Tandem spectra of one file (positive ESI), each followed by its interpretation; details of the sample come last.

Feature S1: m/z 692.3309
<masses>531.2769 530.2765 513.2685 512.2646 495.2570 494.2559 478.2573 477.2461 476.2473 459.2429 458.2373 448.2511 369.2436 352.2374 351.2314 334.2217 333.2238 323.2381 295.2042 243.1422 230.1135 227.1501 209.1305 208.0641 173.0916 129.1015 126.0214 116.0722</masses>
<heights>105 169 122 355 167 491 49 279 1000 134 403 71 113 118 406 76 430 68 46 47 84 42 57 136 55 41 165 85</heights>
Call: Best ion formula, uncertain: C32H54NO13S+. Class: Steroids and steroid derivatives. Retention time: 4.1 min.
Peak assignments: 126.0214: C2H8NO3S+; 208.0641: C7H14NO4S+; 243.1422: C13H23O2S+; 323.2381: C23H31O+; 333.2238: C21H33OS+; 334.2217: C16H32NO6+; 351.2314: C24H31O2+; 369.2436: C24H33O3+; 448.2511: C25H38NO4S+; 458.2373: C22H36NO9+; 476.2473: C22H38NO10+; 478.2573: C29H36NO5+; 494.2559: C26H40NO6S+; 512.2646: C29H38NO7+; 530.2765: C26H44NO8S+; 531.2769: C30H43O6S+

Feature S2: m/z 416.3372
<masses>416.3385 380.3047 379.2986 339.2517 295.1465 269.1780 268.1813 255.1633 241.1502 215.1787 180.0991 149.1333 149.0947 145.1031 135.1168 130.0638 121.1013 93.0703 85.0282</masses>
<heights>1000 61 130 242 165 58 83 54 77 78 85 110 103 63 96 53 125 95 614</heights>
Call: Best ion formula, uncertain: C23H46NO5+. Retention time: 5.3 min.
Peak assignments: 85.0282: C4H5O2+; 93.0703: C7H9+; 121.1013: C9H13+; 135.1168: C10H15+; 149.1333: C11H17+; 215.1787: C16H23+; 339.2517: C20H35O4+ loss of C3H11NO; 416.3385: C23H46NO5+ (precursor)

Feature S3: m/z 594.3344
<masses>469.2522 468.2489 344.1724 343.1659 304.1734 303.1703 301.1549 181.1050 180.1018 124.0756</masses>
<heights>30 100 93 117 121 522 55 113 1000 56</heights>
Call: Best ion formula, uncertain: C33H45N4O6+. The selected precursor is its M+1 isotope peak. Retention time: 5.7 min.

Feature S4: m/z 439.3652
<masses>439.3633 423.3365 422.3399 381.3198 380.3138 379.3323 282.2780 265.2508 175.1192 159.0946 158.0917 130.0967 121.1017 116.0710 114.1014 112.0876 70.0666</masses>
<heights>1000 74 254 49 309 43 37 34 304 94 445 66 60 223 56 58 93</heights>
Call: A weak lead: FA 18:1 amide of arginine, C24H46N4O3, [M+H]+. Retention time: 6.6 min.
Peak assignments: 112.0876: C5H10N3+; 116.0710: C5H10NO2+; 121.1017: C9H13+; 130.0967: C5H12N3O+; 158.0917: C6H12N3O2+; 175.1192: C6H15N4O2+; 379.3323: C23H43N2O2+ loss of CH4N2O; 380.3138: C21H40N4O2+•; 439.3633: C24H47N4O3+ (precursor)

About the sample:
Source: Acinonyx jubatus
MS platform: maXis
Study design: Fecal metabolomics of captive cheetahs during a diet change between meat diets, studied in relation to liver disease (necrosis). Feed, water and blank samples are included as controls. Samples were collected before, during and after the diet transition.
This injection: material: feces; time: Pre-transition; health: healthy; method: C18 positive ESI maXis; treatment: diet change to new meat diet
Data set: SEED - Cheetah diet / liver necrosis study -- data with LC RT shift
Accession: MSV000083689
